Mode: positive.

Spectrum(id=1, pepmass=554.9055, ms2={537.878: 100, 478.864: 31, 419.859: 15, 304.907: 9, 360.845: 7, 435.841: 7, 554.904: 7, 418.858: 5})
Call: Likely inorganic or metal-containing ion. Retention 4.5 min.

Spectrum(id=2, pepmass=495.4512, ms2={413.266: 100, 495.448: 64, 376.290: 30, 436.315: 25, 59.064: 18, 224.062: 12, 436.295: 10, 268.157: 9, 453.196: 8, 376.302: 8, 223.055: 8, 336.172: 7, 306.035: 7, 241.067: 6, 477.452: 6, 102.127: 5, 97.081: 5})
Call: Tentative composition C30H59N2O3+. This ion alone may not settle the call. Retention 4.5 min.

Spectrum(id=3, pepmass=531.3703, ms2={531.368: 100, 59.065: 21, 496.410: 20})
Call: Tentative composition C31H52N2O3P+. This ion alone may not settle the call. Retention 4.6 min.

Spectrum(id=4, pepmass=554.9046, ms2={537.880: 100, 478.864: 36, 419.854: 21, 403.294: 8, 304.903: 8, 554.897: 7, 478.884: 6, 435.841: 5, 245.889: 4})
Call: Likely inorganic or metal-containing ion. Retention 4.0 min.

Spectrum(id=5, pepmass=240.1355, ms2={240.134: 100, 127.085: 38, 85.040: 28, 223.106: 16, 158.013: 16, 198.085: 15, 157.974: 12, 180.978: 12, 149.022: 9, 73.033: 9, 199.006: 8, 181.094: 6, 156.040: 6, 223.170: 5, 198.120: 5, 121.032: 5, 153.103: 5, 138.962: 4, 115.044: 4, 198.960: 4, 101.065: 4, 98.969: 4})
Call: Low-mass fragments fit 153.103 C8H13N2O+, 85.040 C3H5N2O+. Retention 4.5 min.

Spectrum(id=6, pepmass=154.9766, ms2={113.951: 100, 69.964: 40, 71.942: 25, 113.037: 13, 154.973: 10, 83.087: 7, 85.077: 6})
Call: Likely inorganic or metal-containing ion. Retention 3.9 min.

Spectrum(id=7, pepmass=566.4392, ms2={369.352: (100, "C27H45+"), 88.113: 22, 479.375: (6, "C29H51O5+ (C4H9NO lost)"), 548.380: 5})
Call: [M+NH4]+ of C33H56O6; a weak lead is cholesteryl galactoside, CC(C)CCCC(C)C1CCC2C3CC=C4CC(OC5OC(CO)C(O)C(O)C5O)CCC4(C)C3CCC12C or something close to it. Likely class: Steroids and steroid derivatives. Retention 4.2 min.
Possible structures for C33H56O6 [M+NH4]+ (probability): cholesteryl galactoside, CC(C)CCCC(C)C1CCC2C3CC=C4CC(OC5OC(CO)C(O)C(O)C5O)CCC4(C)C3CCC12C, p=65%; other, p=35%

Spectrum(id=8, pepmass=459.3801, ms2={459.382: (100, "precursor"), 305.246: (14, "C18H34NaO2+"), 207.099: (12, "C10H16NaO3+"), 418.155: 2})
Call: Likely formula C28H52O3 ([M+Na]+, ion C28H52NaO3+). This ion alone may not settle the call. Retention 4.5 min.

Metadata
Source: Homo sapiens
Material: postmortem serum
Clinical group: Sudden Infant Death Syndrome
Method: positive mode
Data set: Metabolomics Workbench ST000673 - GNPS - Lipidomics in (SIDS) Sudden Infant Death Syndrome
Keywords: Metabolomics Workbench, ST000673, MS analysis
